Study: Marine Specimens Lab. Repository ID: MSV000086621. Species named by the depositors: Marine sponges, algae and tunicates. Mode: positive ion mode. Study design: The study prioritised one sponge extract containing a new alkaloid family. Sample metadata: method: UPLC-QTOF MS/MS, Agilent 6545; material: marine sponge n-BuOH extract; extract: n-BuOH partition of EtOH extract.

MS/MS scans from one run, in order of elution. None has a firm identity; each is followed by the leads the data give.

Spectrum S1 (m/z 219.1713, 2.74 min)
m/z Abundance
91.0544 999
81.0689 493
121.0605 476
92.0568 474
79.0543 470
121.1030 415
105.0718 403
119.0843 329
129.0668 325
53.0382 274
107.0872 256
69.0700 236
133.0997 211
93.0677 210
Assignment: Low-mass fragments fit 69.0700 C5H9+.

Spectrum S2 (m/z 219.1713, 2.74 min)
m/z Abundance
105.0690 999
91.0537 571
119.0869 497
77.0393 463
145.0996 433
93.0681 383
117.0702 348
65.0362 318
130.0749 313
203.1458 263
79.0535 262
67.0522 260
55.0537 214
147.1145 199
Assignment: Low-mass fragments fit 55.0537 C4H7+.

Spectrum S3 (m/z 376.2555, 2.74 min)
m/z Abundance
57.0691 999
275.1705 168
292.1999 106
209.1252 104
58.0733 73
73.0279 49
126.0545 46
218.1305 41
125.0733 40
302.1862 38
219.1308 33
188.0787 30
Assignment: [M+H]+ of C21H33N3O3, probably CC(C)(C)C(=O)Nc1cc(NC(=O)C(C)(C)C)cc(NC(=O)C(C)(C)C)c1. Likely class: Benzene and substituted derivatives. (p = 0.70).
Chance of each structure for C21H33N3O3 [M+H]+: CC(C)(C)C(=O)Nc1cc(NC(=O)C(C)(C)C)cc(NC(=O)C(C)(C)C)c1, p=0.70; other, p=0.30
Fragment ions: 57.0691: C4H9+ from *C(C)(C)C; 73.0279: C3H5O2+; 126.0545: C6H8NO2+; 292.1999: C16H26N3O2+ from *Nc1cc(NC(=O)C(C)(C)C)cc(NC(=O)C(C)(C)C)c1

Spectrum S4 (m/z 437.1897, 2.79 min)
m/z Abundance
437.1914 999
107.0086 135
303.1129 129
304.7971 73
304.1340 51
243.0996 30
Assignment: Ion formula probably C24H30NaO6+. A better scan would help confirm this.

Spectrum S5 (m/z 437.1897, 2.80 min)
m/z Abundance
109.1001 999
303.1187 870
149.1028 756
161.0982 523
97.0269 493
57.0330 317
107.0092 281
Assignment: Tentatively Eplerenone, COC(=O)C1CC2=CC(=O)CCC2(C)C23OC2CC2(C)C(CCC24CCC(=O)O4)C13 (C24H30O6, [M+Na]+). A better scan would help confirm this. (p = 0.53).
Chance of each structure for C24H30O6 [M+Na]+: Eplerenone, COC(=O)C1CC2=CC(=O)CCC2(C)C23OC2CC2(C)C(CCC24CCC(=O)O4)C13, p=0.53; other, p=0.47
Fragment ions: 57.0330: C3H5O+; 107.0092: C4H4NaO2+; 303.1187: C15H20NaO5+

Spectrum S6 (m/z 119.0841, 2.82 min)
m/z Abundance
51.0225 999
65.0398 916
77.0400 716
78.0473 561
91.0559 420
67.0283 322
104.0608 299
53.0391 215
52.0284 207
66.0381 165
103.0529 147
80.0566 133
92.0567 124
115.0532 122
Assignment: The ion is C9H11+. A better scan would help confirm this. (p = 0.96).
Fragment ions: 51.0225: C4H3+; 53.0391: C4H5+; 65.0398: C5H5+; 103.0529: C8H7+

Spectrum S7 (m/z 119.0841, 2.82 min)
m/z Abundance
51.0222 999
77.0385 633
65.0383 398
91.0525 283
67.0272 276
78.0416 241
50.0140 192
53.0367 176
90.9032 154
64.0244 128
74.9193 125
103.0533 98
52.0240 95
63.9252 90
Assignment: The ion is C9H11+. A better scan would help confirm this. (p = 0.98).
Fragment ions: 51.0222: C4H3+; 65.0383: C5H5+; 77.0385: C6H5+; 103.0533: C8H7+

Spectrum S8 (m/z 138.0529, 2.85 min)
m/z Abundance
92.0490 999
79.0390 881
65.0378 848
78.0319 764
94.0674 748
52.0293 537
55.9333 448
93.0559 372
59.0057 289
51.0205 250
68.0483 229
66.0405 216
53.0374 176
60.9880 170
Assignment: Neutral losses: C2H4O2 to 78.0319. Low-mass fragments fit 79.0390 C2H7O3+.

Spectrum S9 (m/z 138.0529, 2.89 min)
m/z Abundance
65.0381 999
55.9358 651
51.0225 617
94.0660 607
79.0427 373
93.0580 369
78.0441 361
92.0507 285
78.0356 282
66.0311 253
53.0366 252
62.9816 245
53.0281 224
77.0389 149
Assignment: Unassigned.

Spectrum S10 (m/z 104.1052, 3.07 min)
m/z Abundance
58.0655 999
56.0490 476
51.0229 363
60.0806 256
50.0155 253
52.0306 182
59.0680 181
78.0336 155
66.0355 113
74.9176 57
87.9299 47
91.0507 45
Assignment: Ion formula probably C5H14NO+. (p = 0.86).
Fragment ions: 56.0490: C3H6N+; 58.0655: C3H8N+; 60.0806: C3H10N+

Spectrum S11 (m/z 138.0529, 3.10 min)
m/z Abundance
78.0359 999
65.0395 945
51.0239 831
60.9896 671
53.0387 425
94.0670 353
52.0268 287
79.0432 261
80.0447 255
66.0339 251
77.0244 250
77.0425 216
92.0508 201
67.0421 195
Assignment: Low-mass fragments fit 66.0339 C4H4N+, 53.0387 C4H5+.

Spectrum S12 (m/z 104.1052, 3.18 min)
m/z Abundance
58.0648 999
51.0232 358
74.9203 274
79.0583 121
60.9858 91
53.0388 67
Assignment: Ion formula probably C5H14NO+. (p = 0.82).
Fragment ions: 53.0388: C4H5+; 58.0648: C3H8N+

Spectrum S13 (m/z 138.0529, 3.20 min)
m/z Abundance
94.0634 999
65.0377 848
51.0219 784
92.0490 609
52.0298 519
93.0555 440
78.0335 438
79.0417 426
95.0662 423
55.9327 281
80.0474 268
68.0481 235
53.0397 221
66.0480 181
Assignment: The ion is C7H8NO2+. Likely class: Pyridines and derivatives. (p = 1.00).
Fragment ions: 51.0219: C4H3+; 53.0397: C4H5+; 65.0377: C5H5+; 68.0481: C4H6N+; 78.0335: C5H4N+; 92.0490: C6H6N+

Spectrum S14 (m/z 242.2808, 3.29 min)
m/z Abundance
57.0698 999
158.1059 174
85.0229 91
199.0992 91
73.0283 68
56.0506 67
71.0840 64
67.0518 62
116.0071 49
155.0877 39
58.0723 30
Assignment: Low-mass fragments fit 71.0840 C5H11+.

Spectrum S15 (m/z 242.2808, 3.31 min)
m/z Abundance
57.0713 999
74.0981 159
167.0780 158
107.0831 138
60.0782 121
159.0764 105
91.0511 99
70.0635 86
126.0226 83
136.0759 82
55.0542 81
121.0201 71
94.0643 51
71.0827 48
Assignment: Unknown.
